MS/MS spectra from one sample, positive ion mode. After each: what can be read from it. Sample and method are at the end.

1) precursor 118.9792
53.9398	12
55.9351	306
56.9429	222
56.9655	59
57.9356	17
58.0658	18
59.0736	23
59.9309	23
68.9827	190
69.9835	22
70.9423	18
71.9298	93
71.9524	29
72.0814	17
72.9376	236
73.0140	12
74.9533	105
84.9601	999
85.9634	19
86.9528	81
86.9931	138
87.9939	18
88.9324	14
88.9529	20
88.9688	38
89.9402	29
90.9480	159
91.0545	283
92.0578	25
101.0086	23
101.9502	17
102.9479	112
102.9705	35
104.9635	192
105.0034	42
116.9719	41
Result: Reads as inorganic or metal-containing ion. Eluted at 589 s.

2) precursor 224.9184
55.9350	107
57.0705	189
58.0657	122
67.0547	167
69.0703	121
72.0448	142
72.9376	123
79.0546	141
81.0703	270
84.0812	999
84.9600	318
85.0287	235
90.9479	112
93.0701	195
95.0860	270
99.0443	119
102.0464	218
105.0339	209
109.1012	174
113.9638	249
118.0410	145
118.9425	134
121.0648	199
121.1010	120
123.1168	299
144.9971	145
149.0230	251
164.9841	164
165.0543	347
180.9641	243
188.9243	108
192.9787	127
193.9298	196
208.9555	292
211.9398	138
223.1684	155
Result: Unknown. Eluted at 587 s.

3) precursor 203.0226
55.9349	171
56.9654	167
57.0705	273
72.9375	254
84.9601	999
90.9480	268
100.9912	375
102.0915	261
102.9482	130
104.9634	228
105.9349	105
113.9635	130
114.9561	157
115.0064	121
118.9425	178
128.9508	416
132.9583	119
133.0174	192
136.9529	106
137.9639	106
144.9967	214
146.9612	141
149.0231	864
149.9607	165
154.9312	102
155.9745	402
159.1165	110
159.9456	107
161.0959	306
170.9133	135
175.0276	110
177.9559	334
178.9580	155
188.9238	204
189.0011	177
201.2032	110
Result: Reads as inorganic or metal-containing ion. Eluted at 588 s.

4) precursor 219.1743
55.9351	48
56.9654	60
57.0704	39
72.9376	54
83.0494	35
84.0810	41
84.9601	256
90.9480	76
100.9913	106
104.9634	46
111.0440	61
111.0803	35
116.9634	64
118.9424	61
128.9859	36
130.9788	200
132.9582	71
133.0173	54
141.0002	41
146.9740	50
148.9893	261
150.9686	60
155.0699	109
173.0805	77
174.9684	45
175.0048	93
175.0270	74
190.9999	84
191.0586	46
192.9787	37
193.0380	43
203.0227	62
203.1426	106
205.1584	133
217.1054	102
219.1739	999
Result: Low-mass fragments fit 111.0803 C7H11O+, 83.0494 C5H7O+, 57.0704 C4H9+. Eluted at 591 s.

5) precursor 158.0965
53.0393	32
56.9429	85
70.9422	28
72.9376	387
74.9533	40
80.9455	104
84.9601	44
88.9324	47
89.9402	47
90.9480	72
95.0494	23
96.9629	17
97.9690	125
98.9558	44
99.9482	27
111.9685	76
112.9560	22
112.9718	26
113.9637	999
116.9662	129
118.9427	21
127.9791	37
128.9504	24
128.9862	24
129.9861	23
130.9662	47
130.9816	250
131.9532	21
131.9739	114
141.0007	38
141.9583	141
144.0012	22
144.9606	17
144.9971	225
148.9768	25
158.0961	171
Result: Reads as inorganic or metal-containing ion. Eluted at 591 s.

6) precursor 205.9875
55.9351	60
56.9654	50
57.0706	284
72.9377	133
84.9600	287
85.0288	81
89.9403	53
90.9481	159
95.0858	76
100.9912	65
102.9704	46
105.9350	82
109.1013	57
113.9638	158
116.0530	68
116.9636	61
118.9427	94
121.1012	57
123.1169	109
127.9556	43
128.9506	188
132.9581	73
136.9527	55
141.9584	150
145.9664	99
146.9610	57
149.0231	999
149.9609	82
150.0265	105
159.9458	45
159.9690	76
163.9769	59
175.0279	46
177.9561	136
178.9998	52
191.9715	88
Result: Neutral losses: C2H4 to 177.9561. Eluted at 589 s.

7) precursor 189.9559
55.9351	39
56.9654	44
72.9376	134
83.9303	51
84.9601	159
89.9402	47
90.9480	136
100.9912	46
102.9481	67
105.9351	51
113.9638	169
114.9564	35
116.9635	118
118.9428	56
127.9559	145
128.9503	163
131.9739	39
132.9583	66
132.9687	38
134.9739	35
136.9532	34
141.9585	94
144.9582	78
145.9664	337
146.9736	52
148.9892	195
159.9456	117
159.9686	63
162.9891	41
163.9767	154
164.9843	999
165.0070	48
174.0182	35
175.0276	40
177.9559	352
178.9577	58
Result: Reads as inorganic or metal-containing ion. Eluted at 582 s.

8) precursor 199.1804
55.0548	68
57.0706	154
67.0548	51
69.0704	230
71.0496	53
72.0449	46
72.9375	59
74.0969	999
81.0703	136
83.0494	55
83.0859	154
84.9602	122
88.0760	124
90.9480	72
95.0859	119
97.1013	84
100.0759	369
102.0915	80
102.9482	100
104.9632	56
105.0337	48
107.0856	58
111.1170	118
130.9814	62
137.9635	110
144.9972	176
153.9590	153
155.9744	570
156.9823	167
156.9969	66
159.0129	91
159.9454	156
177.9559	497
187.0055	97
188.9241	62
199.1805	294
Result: Tentative composition C11H23N2O+. Eluted at 589 s.
Assigned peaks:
- 199.1805 precursor
- 111.1170 C8H15+ (C3H8N2O lost)
- 107.0856 C8H11+ (C3H12N2O lost)
- 102.0915 C5H12NO+ (C6H11N lost)
- 100.0759 C5H10NO+ (C6H13N lost)
- 97.1013 C7H13+
- 95.0859 C7H11+
- 88.0760 C4H10NO+
- 83.0859 C6H11+
- 83.0494 C5H7O+
- 81.0703 C6H9+
- 74.0969 C4H12N+
- 72.0449 C3H6NO+
- 71.0496 C4H7O+
- 69.0704 C5H9+
- 67.0548 C5H7+
- 57.0706 C4H9+
- 55.0548 C4H7+

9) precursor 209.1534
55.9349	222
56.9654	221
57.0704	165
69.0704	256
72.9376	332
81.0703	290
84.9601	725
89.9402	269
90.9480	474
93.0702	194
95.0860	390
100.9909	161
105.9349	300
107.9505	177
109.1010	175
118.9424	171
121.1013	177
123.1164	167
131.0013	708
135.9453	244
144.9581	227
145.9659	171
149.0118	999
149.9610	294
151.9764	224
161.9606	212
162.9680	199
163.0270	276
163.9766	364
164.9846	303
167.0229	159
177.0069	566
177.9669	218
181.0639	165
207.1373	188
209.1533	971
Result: Tentative composition C13H21O2+. Much of the strong signal is not assigned to this ion. Eluted at 583 s.

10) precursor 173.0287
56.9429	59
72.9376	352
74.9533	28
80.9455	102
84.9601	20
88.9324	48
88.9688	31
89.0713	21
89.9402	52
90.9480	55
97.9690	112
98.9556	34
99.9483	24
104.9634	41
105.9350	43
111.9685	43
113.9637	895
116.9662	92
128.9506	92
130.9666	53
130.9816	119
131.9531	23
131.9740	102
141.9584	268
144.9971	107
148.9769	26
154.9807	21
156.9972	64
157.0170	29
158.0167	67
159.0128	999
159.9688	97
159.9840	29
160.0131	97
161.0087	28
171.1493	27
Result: Reads as inorganic or metal-containing ion. Eluted at 588 s.

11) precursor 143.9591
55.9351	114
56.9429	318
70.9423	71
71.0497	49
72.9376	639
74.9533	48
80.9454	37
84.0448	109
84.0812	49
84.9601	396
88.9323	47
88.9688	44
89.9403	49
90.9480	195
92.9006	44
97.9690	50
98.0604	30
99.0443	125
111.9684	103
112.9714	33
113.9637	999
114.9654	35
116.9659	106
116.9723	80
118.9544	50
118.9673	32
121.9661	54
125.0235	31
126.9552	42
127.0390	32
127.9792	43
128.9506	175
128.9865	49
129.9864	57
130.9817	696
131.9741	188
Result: Reads as inorganic or metal-containing ion. Eluted at 585 s.

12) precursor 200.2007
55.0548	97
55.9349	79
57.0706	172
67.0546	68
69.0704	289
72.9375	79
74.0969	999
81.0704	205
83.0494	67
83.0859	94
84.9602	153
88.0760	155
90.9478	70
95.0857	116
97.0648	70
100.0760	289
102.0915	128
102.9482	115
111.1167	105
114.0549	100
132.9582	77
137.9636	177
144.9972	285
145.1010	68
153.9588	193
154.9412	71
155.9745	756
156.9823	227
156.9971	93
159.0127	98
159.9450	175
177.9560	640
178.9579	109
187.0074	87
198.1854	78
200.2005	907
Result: Composition C12H26NO+; not identified further. Eluted at 587 s.

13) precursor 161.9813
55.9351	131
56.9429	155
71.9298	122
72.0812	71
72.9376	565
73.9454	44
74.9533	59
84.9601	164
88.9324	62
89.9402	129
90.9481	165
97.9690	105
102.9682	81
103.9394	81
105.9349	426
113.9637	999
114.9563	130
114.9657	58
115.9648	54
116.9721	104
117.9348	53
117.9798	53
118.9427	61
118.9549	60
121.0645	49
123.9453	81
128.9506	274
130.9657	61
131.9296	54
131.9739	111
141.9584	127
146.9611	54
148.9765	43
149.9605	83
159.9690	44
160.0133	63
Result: Reads as inorganic or metal-containing ion. Eluted at 587 s.

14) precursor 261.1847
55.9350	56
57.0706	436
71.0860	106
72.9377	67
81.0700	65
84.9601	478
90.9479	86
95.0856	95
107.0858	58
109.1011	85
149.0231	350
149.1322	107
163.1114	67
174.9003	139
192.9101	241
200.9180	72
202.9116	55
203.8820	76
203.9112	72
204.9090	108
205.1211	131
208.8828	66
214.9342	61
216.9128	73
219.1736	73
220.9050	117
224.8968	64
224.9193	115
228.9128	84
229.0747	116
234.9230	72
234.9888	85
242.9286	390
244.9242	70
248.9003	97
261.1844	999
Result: Tentative composition C17H25O2+. The call may need more than this one scan. Much of the strong signal is not assigned to this ion. Eluted at 589 s.

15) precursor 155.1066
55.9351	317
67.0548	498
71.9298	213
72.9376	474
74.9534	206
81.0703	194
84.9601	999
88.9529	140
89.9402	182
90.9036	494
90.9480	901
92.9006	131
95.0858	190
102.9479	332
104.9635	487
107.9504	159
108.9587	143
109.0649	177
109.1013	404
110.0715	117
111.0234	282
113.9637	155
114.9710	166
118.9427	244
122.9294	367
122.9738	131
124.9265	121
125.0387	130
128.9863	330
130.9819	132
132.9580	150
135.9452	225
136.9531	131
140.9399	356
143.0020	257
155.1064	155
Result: Likely formula C9H14O2 ([M+H]+, ion C9H15O2+). Much of the strong signal is not assigned to this ion. Eluted at 589 s.

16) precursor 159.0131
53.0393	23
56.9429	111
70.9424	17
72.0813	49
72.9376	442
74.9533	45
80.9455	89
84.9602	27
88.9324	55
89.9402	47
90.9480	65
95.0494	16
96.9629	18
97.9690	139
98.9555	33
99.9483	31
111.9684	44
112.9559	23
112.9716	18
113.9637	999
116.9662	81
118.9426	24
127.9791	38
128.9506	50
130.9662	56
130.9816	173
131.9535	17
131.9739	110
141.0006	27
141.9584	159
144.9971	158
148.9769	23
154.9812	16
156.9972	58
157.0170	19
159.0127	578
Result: Reads as inorganic or metal-containing ion. Eluted at 582 s.

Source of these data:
Organism: Nelumbo nucifera
Acquired on: Q Exactive
Study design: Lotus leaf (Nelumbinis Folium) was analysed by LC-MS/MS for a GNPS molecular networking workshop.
This injection: material: leaf; method: Q Exactive
Study: Workshop molecular network
Tags: Lotus leaf (Nelumbinis Folium), GNPS
